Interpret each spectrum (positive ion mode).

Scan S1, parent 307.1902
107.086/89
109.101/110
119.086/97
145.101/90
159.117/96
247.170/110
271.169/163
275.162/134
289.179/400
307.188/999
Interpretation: Losses from the precursor: H2O to 289.179, 2 H2O to 271.169, C2H4O2 to 247.170. Fragments with one fitting formula: 159.117 C12H15+, 145.101 C11H13+, 119.086 C9H11+, 109.101 C8H13+, 107.086 C8H11+. Elutes at 7.9 min.

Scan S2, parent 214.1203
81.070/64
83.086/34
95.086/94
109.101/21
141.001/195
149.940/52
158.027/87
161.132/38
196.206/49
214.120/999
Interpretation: Best ion formula, uncertain: C12H17NNaO+. Another ion of the same compound would help confirm this. Elutes at 7.8 min.

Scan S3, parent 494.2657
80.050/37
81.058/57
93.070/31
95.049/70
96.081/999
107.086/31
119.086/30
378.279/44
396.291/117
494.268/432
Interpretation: Ranked ion formulas (unconfirmed): C28H36N3O5+ (score 0.79, explains 92%). If right, neutral C28H35N3O5, [M+H]+. Under C28H36N3O5+: fragment formulas: 378.279 C26H36NO+, 96.081 C6H10N+, 95.049 C6H7O+. Elutes at 7.7 min.

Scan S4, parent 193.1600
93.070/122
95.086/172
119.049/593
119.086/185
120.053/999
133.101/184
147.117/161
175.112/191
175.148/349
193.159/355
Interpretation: Losses from the precursor: H2O to 175.148, C2H6O to 147.117. Fragments with one fitting formula: 147.117 C11H15+, 133.101 C10H13+, 119.086 C9H11+, 95.086 C7H11+, 93.070 C7H9+. Elutes at 8.2 min.

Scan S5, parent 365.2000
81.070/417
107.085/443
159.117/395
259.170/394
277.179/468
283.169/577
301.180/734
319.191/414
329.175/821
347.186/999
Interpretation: Fragments with one fitting formula: 159.117 C12H15+, 107.085 C8H11+, 81.070 C6H9+. Elutes at 7.6 min.

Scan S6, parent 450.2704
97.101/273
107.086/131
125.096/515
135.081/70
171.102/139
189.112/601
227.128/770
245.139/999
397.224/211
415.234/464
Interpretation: Best ion formula, uncertain: C21H40NO9+. Elutes at 7.9 min.
Peak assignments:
97.101 = C7H13+
107.086 = C8H11+
125.096 = C8H13O+
135.081 = C9H11O+
171.102 = C9H15O3+
189.112 = C9H17O4+
227.128 = C12H19O4+
245.139 = C12H21O5+
415.234 = C21H35O8+ loss of H2O + NH3

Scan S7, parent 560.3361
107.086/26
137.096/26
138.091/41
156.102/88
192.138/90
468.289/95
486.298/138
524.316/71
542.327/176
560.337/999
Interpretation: Losses from the precursor: 2 H2O to 524.316. Fragments with one fitting formula: 156.102 C8H14NO2+, 138.091 C8H12NO+, 137.096 C9H13O+, 107.086 C8H11+. Elutes at 7.8 min.

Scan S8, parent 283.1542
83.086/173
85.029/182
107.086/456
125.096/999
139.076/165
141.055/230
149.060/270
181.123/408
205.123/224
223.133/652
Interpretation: Ion C15H23O5+, likely [M+H]+ of C15H22O5; structure open. Elutes at 7.9 min.
Peak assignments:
83.086 = C6H11+
85.029 = C4H5O2+
107.086 = C8H11+
125.096 = C8H13O+
139.076 = C8H11O2+
141.055 = C7H9O3+
149.060 = C9H9O2+
181.123 = C11H17O2+
205.123 = C13H17O2+ loss of C2H6O3
223.133 = C13H19O3+ loss of C2H4O2

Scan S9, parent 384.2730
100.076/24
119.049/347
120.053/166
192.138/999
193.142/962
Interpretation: Best ion formula, uncertain: C24H35N2O2+. The selected precursor is its M+1 isotope peak. Elutes at 7.8 min.

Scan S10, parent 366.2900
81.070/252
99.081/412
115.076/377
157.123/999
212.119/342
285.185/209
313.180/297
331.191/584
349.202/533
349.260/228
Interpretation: Fragments with one fitting formula: 157.123 C9H17O2+, 115.076 C6H11O2+, 99.081 C6H11O+, 81.070 C6H9+. Elutes at 8.4 min.

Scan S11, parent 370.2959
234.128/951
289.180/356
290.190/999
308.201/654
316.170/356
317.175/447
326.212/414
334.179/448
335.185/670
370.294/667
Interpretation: The ion is C21H40NO4+. Some main peaks are unassigned, so the spectrum may be mixed. Elutes at 7.6 min.

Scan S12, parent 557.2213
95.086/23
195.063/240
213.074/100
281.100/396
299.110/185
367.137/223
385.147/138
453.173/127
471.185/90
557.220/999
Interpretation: Likely CC(O)CC(=O)OC(C)CC(=O)OC(C)CC(=O)OC(C)CC(=O)OC(C)CC(=O)OC(C)CC(=O)O (C24H38O13, [M+Na]+). Elutes at 8.1 min.
Structure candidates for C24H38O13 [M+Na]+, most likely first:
CC(O)CC(=O)OC(C)CC(=O)OC(C)CC(=O)OC(C)CC(=O)OC(C)CC(=O)OC(C)CC(=O)O 0.79
other 0.21
Peak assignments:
95.086 = C7H11+
195.063 = C8H12NaO4+
213.074 = C8H14NaO5+
281.100 = C12H18NaO6+
299.110 = C12H20NaO7+
367.137 = C16H24NaO8+
385.147 = C16H26NaO9+
453.173 = C20H30NaO10+
557.220 = precursor

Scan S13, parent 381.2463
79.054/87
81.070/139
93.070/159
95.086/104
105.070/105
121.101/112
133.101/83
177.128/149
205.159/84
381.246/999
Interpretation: Ranked ion formulas (unconfirmed): C22H37O3S+ (score 0.58, explains 100%). Under C22H37O3S+: fragment formulas: 205.159 C14H21O+, 177.128 C12H17O+, 133.101 C10H13+, 121.101 C9H13+, 105.070 C8H9+, 95.086 C7H11+, 93.070 C7H9+, 81.070 C6H9+, 79.054 C6H7+. Elutes at 8.1 min.

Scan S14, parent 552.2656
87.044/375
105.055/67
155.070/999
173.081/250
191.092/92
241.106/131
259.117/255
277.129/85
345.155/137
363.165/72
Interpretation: Likely CC(O)CC(=O)OC(C)CC(=O)OC(C)CC(=O)OC(C)CC(=O)OC(C)CC(=O)OC(C)CC(=O)O (C24H38O13, [M+NH4]+). Likely class: Carboxylic acids and derivatives. Elutes at 8.1 min.
Structure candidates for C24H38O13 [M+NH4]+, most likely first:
CC(O)CC(=O)OC(C)CC(=O)OC(C)CC(=O)OC(C)CC(=O)OC(C)CC(=O)OC(C)CC(=O)O 0.74
other 0.26
Peak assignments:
87.044 = C4H7O2+
105.055 = C4H9O3+
155.070 = C8H11O3+
173.081 = C8H13O4+
191.092 = C8H15O5+
241.106 = C12H17O5+
259.117 = C12H19O6+
277.129 = C12H21O7+
345.155 = C16H25O8+
363.165 = C16H27O9+

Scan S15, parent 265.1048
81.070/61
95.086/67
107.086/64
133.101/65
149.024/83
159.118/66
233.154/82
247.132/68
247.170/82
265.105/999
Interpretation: The ion is C12H18NaO5+. Another ion of the same compound would help confirm this. Elutes at 8.3 min.
Peak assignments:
81.070 = C6H9+
95.086 = C7H11+
107.086 = C8H11+
133.101 = C10H13+
265.105 = precursor

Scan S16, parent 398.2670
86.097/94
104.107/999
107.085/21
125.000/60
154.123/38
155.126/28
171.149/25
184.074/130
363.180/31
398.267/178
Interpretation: Tentatively the lipid LPC O-10:0 (C18H40NO6P, [M+H]+). Elutes at 7.8 min.
Peak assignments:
86.097 = C5H12N+
104.107 = C5H14NO+
125.000 = C2H6O4P+
184.074 = C5H15NO4P+
398.267 = precursor

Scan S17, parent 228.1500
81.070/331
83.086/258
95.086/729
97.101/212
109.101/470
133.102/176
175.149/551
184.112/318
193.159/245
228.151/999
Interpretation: Best ion formula, uncertain: C14H18N3+. Elutes at 7.9 min.
Peak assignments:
81.070 = C6H9+
83.086 = C6H11+
95.086 = C7H11+
97.101 = C7H13+
109.101 = C8H13+
133.102 = C10H13+ loss of C4H5N3
184.112 = C13H14N+ loss of CH4N2
228.151 = precursor

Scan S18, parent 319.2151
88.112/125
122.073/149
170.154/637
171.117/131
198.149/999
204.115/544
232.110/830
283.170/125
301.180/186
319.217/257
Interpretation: Fragments with one fitting formula: 171.117 C13H15+, 170.154 C10H20NO+, 88.112 C5H14N+. Elutes at 8.1 min.

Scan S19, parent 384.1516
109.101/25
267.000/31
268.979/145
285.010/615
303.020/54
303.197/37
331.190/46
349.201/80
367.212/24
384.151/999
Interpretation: Likely siloxane background ion. Elutes at 8.2 min.

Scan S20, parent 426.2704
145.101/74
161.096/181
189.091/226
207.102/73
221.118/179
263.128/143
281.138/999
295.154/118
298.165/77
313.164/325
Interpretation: Ranked ion formulas (unconfirmed): C19H40NO9+ (score 0.16, explains 75%). Fragments with one fitting formula: 145.101 C11H13+. Elutes at 7.6 min.

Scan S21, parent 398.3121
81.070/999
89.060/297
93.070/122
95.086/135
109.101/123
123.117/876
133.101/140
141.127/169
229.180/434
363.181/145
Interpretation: Best ion formula, uncertain: C19H44NO7+. Elutes at 8.4 min.
Peak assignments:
81.070 = C6H9+
89.060 = C4H9O2+
93.070 = C7H9+
95.086 = C7H11+
109.101 = C8H13+
123.117 = C9H15+
133.101 = C10H13+
141.127 = C9H17O+

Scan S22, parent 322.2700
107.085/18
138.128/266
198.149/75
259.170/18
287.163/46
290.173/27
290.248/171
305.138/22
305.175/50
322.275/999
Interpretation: Fragments with one fitting formula: 107.085 C8H11+. Elutes at 7.8 min.

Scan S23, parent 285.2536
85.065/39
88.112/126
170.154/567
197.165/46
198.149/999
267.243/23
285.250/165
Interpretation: [M+H]+ of C16H32N2O2; best candidate, uncertain: N,N'-dipentylhexanediamide, CCCCCNC(=O)CCCCC(=O)NCCCCC. Likely class: Fatty Acyls. Elutes at 8.1 min.
Structure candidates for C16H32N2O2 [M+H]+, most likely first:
N,N'-dipentylhexanediamide, CCCCCNC(=O)CCCCC(=O)NCCCCC 0.59
N,N'-bis(3-methylbutyl)hexanediamide, CC(C)CCNC(=O)CCCCC(=O)NCCC(C)C 0.06
other 0.35
Peak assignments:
88.112 = C5H14N+
170.154 = C10H20NO+
197.165 = C11H21N2O+ loss of C5H12O
198.149 = C11H20NO2+ loss of C5H13N

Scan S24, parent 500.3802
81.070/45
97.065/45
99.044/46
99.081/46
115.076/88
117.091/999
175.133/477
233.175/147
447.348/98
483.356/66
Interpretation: Likely PPG (8), CC(O)COC(C)COC(C)COC(C)COC(C)COC(C)COC(C)COC(C)CO (C24H50O9, [M+NH4]+). Likely class: Organooxygen compounds. Elutes at 7.7 min.
Structure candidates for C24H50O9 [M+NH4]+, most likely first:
PPG (8), CC(O)COC(C)COC(C)COC(C)COC(C)COC(C)COC(C)COC(C)CO 0.75
OCCCOCCCOCCCOCCCOCCCOCCCOCCCOCCCO 0.05
CC(O)COC(C)COC(C)COC(C)COCC(C)OCC(C)OCC(C)OCC(C)O 0.04
other 0.16
Peak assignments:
81.070 = C6H9+
97.065 = C6H9O+
99.044 = C5H7O2+
99.081 = C6H11O+
115.076 = C6H11O2+
117.091 = C6H13O2+
175.133 = C9H19O3+
233.175 = C12H25O4+

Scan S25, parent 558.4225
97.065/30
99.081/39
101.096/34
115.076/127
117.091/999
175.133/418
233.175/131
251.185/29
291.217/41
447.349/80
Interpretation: [M+NH4]+ of C27H56O10; best candidate, uncertain: PPG (9), CC(O)COC(C)COC(C)COC(C)COC(C)COC(C)COC(C)COC(C)COC(C)CO. Elutes at 8.4 min.
Structure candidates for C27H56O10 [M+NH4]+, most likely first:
PPG (9), CC(O)COC(C)COC(C)COC(C)COC(C)COC(C)COC(C)COC(C)COC(C)CO 0.67
other 0.33
Peak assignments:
115.076 = C6H11O2+
117.091 = C6H13O2+
175.133 = C9H19O3+
233.175 = C12H25O4+
291.217 = C15H31O5+

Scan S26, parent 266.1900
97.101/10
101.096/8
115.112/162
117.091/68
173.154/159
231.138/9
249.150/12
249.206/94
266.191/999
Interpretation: Fragments with one fitting formula: 173.154 C10H21O2+, 117.091 C6H13O2+, 115.112 C7H15O+, 97.101 C7H13+. Elutes at 8.1 min.

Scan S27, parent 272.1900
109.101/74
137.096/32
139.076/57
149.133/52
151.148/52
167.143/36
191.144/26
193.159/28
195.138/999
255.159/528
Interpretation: Fragments with one fitting formula: 151.148 C11H19+, 149.133 C11H17+, 109.101 C8H13+. Elutes at 8.4 min.

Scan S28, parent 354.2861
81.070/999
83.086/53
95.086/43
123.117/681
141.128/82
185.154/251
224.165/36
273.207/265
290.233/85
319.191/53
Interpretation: Fragments with one fitting formula: 141.128 C9H17O+, 123.117 C9H15+, 83.086 C6H11+, 81.070 C6H9+. Elutes at 8.3 min.

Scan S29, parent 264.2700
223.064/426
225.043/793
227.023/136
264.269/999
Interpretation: Likely siloxane background ion. Elutes at 8.1 min.

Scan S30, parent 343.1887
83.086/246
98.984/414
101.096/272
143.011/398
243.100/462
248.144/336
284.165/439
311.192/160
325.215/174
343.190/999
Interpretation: Tentatively bis(2-butoxyethyl) 2-hydroxyethyl phosphate, CCCCOCCOP(=O)(OCCO)OCCOCCCC or a related isomer (C14H31O7P, [M+H]+). Elutes at 8.2 min.
Structure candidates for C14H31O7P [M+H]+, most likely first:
bis(2-butoxyethyl) 2-hydroxyethyl phosphate, CCCCOCCOP(=O)(OCCO)OCCOCCCC 0.27
other 0.73
Peak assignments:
83.086 = C6H11+
98.984 = H4O4P+
101.096 = C6H13O+
143.011 = C2H8O5P+
243.100 = C8H20O6P+
343.190 = precursor

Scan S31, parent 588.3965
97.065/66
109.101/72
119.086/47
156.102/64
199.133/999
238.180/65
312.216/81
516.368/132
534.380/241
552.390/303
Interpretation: Best ion formula, uncertain: C27H58NO12+. Elutes at 8.2 min.
Peak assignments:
97.065 = C6H9O+
109.101 = C8H13+
119.086 = C9H11+
156.102 = C8H14NO2+
199.133 = C11H19O3+
238.180 = C14H24NO2+
312.216 = C17H30NO4+

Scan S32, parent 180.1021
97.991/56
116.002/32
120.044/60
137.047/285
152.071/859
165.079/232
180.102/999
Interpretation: [M+H]+ of C10H13NO2; best candidate, uncertain: ethyl 4-(methylamino)benzoate, CCOC(=O)c1ccc(NC)cc1. Likely class: Benzene and substituted derivatives. Elutes at 8.1 min.
Structure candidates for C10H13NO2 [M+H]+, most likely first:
ethyl 4-(methylamino)benzoate, CCOC(=O)c1ccc(NC)cc1 0.54
other 0.46
Peak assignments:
120.044 = C7H6NO+ loss of C3H8O
137.047 = C7H7NO2+•
152.071 = C8H10NO2+ loss of C2H4
165.079 = C9H11NO2+•
180.102 = precursor

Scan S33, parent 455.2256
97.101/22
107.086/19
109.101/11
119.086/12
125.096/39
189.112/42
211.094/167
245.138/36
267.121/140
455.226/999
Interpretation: Best ion formula, uncertain: C21H36NaO9+. Elutes at 7.8 min.
Peak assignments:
97.101 = C7H13+
107.086 = C8H11+
109.101 = C8H13+
119.086 = C9H11+
125.096 = C8H13O+
189.112 = C9H17O4+
211.094 = C9H16NaO4+
245.138 = C12H21O5+
267.121 = C12H20NaO5+
455.226 = precursor

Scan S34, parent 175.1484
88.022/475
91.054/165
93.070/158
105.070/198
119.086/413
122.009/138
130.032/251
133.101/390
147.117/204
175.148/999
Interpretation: The ion is C13H19+. Elutes at 8.2 min.
Peak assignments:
91.054 = C7H7+ loss of C6H12
93.070 = C7H9+ loss of C6H10
105.070 = C8H9+ loss of C5H10
119.086 = C9H11+ loss of C4H8
133.101 = C10H13+ loss of C3H6
147.117 = C11H15+ loss of C2H4
175.148 = precursor

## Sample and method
Source given for the study: environmental samples
MS platform: Q Exactive
Setting: coral reef, Moorea
Extract: solid-phase extraction (PPL)
Material: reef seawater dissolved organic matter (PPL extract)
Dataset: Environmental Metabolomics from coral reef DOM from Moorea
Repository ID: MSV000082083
